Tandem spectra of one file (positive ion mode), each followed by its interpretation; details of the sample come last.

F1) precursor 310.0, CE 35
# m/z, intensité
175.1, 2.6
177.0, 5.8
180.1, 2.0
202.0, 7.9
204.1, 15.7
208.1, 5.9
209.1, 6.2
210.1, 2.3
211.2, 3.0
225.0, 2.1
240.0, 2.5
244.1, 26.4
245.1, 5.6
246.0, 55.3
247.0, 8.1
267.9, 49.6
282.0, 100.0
Reads as inorganic or metal-containing ion. A better scan would help confirm this. Confidence 0.78. RT = 155 s

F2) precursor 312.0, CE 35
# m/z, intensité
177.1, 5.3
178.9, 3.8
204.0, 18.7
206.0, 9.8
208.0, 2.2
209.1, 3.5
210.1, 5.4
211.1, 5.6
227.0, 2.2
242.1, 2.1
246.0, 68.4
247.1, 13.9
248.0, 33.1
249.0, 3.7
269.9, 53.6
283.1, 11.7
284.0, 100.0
Reads as inorganic or metal-containing ion. A better scan would help confirm this. Confidence 0.78. RT = 155 s

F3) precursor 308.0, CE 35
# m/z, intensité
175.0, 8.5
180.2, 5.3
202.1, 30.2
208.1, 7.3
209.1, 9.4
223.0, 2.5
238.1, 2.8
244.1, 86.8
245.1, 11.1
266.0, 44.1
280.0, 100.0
Reads as inorganic or metal-containing ion. A better scan would help confirm this. Confidence 0.78. RT = 156 s

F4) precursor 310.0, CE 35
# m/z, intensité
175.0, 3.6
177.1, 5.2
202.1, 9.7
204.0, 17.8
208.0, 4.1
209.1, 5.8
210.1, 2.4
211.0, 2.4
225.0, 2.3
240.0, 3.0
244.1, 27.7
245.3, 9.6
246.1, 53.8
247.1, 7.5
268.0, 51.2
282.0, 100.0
Reads as inorganic or metal-containing ion. A better scan would help confirm this. Confidence 0.78. RT = 156 s

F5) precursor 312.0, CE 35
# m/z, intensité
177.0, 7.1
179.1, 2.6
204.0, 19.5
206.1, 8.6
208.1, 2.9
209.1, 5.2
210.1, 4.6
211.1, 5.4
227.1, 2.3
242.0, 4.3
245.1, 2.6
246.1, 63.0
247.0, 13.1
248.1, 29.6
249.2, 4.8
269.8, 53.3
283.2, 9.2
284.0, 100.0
Reads as inorganic or metal-containing ion. A better scan would help confirm this. Confidence 0.78. RT = 156 s

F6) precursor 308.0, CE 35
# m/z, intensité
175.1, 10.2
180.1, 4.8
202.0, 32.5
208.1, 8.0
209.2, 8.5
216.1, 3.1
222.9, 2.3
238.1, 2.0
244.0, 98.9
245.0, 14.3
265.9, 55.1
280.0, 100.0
Reads as inorganic or metal-containing ion. A better scan would help confirm this. Confidence 0.78. RT = 157 s

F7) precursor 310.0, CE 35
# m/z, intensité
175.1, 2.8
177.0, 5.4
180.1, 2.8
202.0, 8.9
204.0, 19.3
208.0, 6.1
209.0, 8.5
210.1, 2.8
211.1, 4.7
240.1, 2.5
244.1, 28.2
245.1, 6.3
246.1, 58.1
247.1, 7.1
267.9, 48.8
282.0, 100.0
Reads as inorganic or metal-containing ion. A better scan would help confirm this. Confidence 0.78. RT = 157 s

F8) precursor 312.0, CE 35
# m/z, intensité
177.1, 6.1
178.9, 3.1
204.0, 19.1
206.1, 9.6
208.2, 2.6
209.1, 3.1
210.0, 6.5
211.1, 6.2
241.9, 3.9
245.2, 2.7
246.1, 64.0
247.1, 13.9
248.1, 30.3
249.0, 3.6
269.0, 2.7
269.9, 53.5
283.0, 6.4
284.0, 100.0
Reads as inorganic or metal-containing ion. A better scan would help confirm this. Confidence 0.78. RT = 158 s

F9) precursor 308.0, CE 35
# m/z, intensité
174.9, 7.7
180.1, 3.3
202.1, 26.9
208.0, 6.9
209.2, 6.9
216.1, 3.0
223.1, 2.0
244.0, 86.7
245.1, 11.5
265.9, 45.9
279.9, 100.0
Reads as inorganic or metal-containing ion. A better scan would help confirm this. Confidence 0.78. RT = 159 s

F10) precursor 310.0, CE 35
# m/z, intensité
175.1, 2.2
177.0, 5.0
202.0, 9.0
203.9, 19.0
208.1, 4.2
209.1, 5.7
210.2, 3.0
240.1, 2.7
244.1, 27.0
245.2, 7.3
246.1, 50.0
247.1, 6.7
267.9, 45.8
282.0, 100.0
Reads as inorganic or metal-containing ion. A better scan would help confirm this. Confidence 0.78. RT = 159 s

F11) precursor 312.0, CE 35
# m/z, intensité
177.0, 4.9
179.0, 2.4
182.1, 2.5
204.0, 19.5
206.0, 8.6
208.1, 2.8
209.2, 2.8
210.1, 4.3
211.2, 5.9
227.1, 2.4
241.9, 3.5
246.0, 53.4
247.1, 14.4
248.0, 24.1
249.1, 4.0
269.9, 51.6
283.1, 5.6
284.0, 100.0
Reads as inorganic or metal-containing ion. A better scan would help confirm this. Confidence 0.78. RT = 159 s

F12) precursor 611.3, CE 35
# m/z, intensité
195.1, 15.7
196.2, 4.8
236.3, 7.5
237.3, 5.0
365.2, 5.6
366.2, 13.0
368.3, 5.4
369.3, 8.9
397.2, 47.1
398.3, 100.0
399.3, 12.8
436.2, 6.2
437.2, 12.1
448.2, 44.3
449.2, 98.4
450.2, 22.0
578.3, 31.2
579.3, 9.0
Best ion formula, uncertain: C35H39N4O6+. Confidence 0.57. RT = 159 s.
Candidates for C35H38N4O6 [M+H]+, with the chance of each: C=CC1=C(C)C(C=c2[nH]c(=Cc3[nH]c(C=C4NC(=O)C(C)=C4C=C)c(C)c3CCC(=O)OC)c(CCC(=O)OC)c2C)=NC1=O: 38%; none of these: 62%

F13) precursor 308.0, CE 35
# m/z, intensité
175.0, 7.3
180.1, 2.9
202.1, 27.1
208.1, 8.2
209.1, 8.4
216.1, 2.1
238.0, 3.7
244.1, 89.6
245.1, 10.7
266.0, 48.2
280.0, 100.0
Reads as inorganic or metal-containing ion. A better scan would help confirm this. Confidence 0.78. RT = 160 s

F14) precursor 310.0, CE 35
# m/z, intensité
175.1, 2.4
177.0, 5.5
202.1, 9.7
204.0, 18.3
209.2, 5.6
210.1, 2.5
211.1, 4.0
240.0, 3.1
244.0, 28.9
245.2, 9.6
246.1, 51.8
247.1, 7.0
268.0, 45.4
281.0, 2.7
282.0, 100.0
Reads as inorganic or metal-containing ion. A better scan would help confirm this. Confidence 0.78. RT = 160 s

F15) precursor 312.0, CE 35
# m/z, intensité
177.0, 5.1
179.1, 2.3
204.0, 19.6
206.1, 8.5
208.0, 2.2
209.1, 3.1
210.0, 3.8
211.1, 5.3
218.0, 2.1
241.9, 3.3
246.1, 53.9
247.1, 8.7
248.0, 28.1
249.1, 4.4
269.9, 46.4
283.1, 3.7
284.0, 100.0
Reads as inorganic or metal-containing ion. A better scan would help confirm this. Confidence 0.78. RT = 161 s

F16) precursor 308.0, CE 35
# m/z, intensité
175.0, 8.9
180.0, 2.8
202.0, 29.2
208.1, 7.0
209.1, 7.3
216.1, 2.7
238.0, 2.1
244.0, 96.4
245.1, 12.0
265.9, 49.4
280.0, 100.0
Reads as inorganic or metal-containing ion. A better scan would help confirm this. Confidence 0.78. RT = 162 s

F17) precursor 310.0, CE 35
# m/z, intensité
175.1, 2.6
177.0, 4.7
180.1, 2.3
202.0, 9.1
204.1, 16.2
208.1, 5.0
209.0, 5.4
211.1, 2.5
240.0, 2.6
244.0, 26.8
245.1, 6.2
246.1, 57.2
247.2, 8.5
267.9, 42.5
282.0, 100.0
Reads as inorganic or metal-containing ion. A better scan would help confirm this. Confidence 0.78. RT = 162 s

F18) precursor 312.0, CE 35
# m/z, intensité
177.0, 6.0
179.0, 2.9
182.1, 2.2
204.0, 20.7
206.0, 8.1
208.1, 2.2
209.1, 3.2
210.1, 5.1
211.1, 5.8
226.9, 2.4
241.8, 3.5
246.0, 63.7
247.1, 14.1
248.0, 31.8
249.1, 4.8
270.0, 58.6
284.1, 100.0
Reads as inorganic or metal-containing ion. A better scan would help confirm this. Confidence 0.78. RT = 162 s

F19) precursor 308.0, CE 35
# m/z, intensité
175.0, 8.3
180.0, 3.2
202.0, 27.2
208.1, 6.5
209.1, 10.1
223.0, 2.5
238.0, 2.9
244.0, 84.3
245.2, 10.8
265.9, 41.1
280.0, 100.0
Reads as inorganic or metal-containing ion. A better scan would help confirm this. Confidence 0.78. RT = 163 s

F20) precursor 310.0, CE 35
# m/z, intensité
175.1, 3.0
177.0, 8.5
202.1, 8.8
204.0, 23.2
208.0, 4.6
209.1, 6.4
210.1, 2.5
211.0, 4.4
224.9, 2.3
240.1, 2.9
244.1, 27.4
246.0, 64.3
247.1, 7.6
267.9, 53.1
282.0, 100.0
Reads as inorganic or metal-containing ion. A better scan would help confirm this. Confidence 0.78. RT = 163 s

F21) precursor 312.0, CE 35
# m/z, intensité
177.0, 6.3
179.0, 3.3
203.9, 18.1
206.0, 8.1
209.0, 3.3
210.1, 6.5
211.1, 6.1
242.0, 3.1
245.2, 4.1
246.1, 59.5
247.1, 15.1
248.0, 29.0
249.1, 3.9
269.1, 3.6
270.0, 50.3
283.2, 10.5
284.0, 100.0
Reads as inorganic or metal-containing ion. A better scan would help confirm this. Confidence 0.78. RT = 163 s

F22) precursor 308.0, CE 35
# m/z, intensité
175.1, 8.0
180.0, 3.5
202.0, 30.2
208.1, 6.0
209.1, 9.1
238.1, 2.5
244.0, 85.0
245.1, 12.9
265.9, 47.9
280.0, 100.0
Reads as inorganic or metal-containing ion. A better scan would help confirm this. Confidence 0.78. RT = 164 s

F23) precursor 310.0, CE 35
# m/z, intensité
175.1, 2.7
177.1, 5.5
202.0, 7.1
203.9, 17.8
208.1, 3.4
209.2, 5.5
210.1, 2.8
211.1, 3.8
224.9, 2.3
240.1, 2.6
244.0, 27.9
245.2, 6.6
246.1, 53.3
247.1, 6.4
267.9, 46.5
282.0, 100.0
Reads as inorganic or metal-containing ion. A better scan would help confirm this. Confidence 0.78. RT = 165 s

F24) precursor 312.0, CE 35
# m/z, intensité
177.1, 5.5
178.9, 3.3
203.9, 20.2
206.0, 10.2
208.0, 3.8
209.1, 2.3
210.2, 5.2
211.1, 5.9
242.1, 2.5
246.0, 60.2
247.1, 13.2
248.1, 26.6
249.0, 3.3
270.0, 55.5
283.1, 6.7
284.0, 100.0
Reads as inorganic or metal-containing ion. A better scan would help confirm this. Confidence 0.78. RT = 165 s

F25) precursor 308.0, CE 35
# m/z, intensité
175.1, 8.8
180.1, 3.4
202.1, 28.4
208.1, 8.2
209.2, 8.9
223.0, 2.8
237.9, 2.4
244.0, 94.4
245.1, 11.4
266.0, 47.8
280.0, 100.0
Reads as inorganic or metal-containing ion. Confidence 0.80. RT = 166 s

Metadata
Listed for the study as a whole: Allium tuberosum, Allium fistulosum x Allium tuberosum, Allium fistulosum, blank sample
Acquired on: LTQ-FT (Thermo Fisher Scientific)
Sample metadata: cultivar: Nissatonegi; organism: Allium fistulosum; tissue: leaf
Title: Comaparaive metabolite analysis of three Allium species
